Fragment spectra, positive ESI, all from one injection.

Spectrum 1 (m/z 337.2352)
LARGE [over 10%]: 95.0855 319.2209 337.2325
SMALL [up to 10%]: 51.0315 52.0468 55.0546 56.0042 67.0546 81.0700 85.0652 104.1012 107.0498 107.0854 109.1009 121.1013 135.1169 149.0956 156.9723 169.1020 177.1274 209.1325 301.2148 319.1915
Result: Mass differences fit 2 H2O to 301.2148. Small ions: 135.1169 C10H15+, 121.1013 C9H13+, 109.1009 C8H13+, 107.0854 C8H11+, 107.0498 C7H7O+, 95.0855 C7H11+, 85.0652 C5H9O+, 81.0700 C6H9+, 67.0546 C5H7+, 55.0546 C4H7+. Formula: undetermined. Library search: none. RT 291 s.

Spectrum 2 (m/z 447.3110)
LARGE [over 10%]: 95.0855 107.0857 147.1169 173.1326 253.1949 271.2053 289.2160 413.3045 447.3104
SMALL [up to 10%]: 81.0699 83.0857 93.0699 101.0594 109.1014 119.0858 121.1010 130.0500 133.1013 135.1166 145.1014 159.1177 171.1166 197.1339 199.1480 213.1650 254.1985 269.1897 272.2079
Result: C27H43O5+; most likely C27H42O5 as [M+H]+. No structure assigned. Class: Steroids and steroid derivatives. RT 294 s.
Peaks:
  447.3104: C27H43O5+ precursor
  289.2160: C19H29O2+ (loss of C8H14O3)
  271.2053: C19H27O+ (loss of C8H16O4)
  269.1897: C19H25O+ (loss of C8H18O4)
  253.1949: C19H25+ (loss of C8H18O5)
  199.1480: C15H19+
  173.1326: C13H17+
  171.1166: C13H15+
  159.1177: C12H15+
  147.1169: C11H15+
  145.1014: C11H13+
  135.1166: C10H15+
  133.1013: C10H13+
  121.1010: C9H13+
  119.0858: C9H11+
  109.1014: C8H13+
  107.0857: C8H11+
  101.0594: C5H9O2+
  95.0855: C7H11+
  93.0699: C7H9+
  83.0857: C6H11+
  81.0699: C6H9+

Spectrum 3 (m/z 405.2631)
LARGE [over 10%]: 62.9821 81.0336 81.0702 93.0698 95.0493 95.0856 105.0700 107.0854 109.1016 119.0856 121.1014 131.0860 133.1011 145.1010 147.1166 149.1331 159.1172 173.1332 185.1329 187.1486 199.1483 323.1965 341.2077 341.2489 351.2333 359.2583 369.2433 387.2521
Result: Ion formula probably C24H37O5+. RT 290 s.
Peaks:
  387.2521: C24H35O4+ (loss of H2O)
  369.2433: C24H33O3+ (loss of 2 H2O)
  359.2583: C23H35O3+ (loss of CH2O2)
  351.2333: C24H31O2+ (loss of 3 H2O)
  341.2489: C23H33O2+ (loss of CH2O2 + H2O)
  199.1483: C15H19+
  187.1486: C14H19+
  185.1329: C14H17+
  173.1332: C13H17+
  159.1172: C12H15+
  149.1331: C11H17+
  147.1166: C11H15+
  145.1010: C11H13+
  133.1011: C10H13+
  131.0860: C10H11+
  121.1014: C9H13+
  119.0856: C9H11+
  109.1016: C8H13+
  107.0854: C8H11+
  105.0700: C8H9+
  95.0856: C7H11+
  95.0493: C6H7O+
  93.0698: C7H9+
  81.0702: C6H9+
  81.0336: C5H5O+

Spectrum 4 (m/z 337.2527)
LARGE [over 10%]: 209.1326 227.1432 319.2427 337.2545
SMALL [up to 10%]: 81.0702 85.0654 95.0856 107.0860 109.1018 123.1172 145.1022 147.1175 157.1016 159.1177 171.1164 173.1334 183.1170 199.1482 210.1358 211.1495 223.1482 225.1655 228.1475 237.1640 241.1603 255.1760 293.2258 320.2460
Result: Ion formula probably C24H33O+. RT 297 s.
Peaks:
  337.2545: C24H33O+ precursor
  319.2427: C24H31+ (loss of H2O)
  293.2258: C22H29+ (loss of C2H4O)
  237.1640: C18H21+ (loss of C6H12O)
  227.1432: C16H19O+ (loss of C8H14)
  223.1482: C17H19+ (loss of C7H14O)
  209.1326: C16H17+ (loss of C8H16O)
  199.1482: C15H19+ (loss of C9H14O)
  183.1170: C14H15+ (loss of C10H18O)
  171.1164: C13H15+ (loss of C11H18O)
  159.1177: C12H15+ (loss of C12H18O)
  157.1016: C12H13+ (loss of C12H20O)
  109.1018: C8H13+
  95.0856: C7H11+
  85.0654: C5H9O+
  81.0702: C6H9+

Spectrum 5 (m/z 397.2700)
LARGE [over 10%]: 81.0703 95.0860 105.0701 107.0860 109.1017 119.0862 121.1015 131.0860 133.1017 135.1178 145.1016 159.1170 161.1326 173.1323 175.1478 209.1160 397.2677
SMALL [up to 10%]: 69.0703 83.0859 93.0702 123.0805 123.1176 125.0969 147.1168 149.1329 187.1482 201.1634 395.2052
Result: Small ions: 173.1323 C13H17+, 161.1326 C12H17+, 159.1170 C12H15+, 147.1168 C11H15+, 145.1016 C11H13+, 133.1017 C10H13+, 131.0860 C10H11+, 121.1015 C9H13+, 119.0862 C9H11+, 109.1017 C8H13+, 107.0860 C8H11+, 105.0701 C8H9+, 95.0860 C7H11+, 93.0702 C7H9+, 83.0859 C6H11+, 81.0703 C6H9+, 69.0703 C5H9+. Candidate ion formulas, none certain: C21H37N2O5+ (87% of fragment height); C19H42O6P+ (87% of fragment height). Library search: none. RT 289 s.

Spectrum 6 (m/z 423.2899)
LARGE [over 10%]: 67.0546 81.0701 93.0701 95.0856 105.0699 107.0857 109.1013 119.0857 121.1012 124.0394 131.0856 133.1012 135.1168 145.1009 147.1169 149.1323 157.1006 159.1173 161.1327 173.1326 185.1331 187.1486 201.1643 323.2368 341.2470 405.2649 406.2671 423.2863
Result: Composition C28H39O3+; not identified further. RT 291 s.
Peaks:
  423.2863: C28H39O3+ precursor
  341.2470: C23H33O2+ (loss of C5H6O)
  323.2368: C23H31O+ (loss of C5H8O2)
  201.1643: C15H21+
  187.1486: C14H19+
  185.1331: C14H17+
  173.1326: C13H17+
  161.1327: C12H17+
  159.1173: C12H15+
  157.1006: C12H13+
  149.1323: C11H17+
  147.1169: C11H15+
  145.1009: C11H13+
  135.1168: C10H15+
  133.1012: C10H13+
  131.0856: C10H11+
  121.1012: C9H13+
  119.0857: C9H11+
  109.1013: C8H13+
  107.0857: C8H11+
  105.0699: C8H9+
  95.0856: C7H11+
  93.0701: C7H9+
  81.0701: C6H9+
  67.0546: C5H7+

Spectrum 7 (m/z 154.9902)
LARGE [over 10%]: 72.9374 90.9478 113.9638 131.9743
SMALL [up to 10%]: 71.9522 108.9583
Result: Likely inorganic or metal-containing ion. RT 296 s.

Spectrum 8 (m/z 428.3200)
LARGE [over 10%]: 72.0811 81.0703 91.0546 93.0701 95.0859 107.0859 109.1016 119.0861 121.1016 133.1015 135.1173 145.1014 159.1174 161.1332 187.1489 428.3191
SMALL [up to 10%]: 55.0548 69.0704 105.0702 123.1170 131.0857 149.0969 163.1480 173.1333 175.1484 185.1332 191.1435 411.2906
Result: Small ions: 163.1480 C12H19+, 161.1332 C12H17+, 159.1174 C12H15+, 145.1014 C11H13+, 135.1173 C10H15+, 133.1015 C10H13+, 131.0857 C10H11+, 123.1170 C9H15+, 121.1016 C9H13+, 119.0861 C9H11+, 109.1016 C8H13+, 107.0859 C8H11+, 105.0702 C8H9+, 95.0859 C7H11+, 93.0701 C7H9+, 91.0546 C7H7+, 81.0703 C6H9+, 72.0811 C4H10N+, 69.0704 C5H9+, 55.0548 C4H7+. Candidate ion formulas, none certain: C24H46NO3S+ (97% of fragment height). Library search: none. RT 293 s.

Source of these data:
Organism or sample type: Mus musculus
Mass spectrometer: Q Exactive
Study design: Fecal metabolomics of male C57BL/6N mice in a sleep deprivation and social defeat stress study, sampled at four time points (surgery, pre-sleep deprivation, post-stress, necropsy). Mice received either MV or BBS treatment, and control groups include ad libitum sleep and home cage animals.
Treatment: BBS (control)
Strain: C57BL/6N
Method: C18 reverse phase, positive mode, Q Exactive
Sleep: ad libitum
Extract: methanol-water (1:1)
Time: surgery
Material: stool
Latitude and longitude as deposited: 42.06 N, 87.67 W
Title: ONR Primary - Stool
Tags: sleep, GNPS, ONR, Stool, Metabolomics
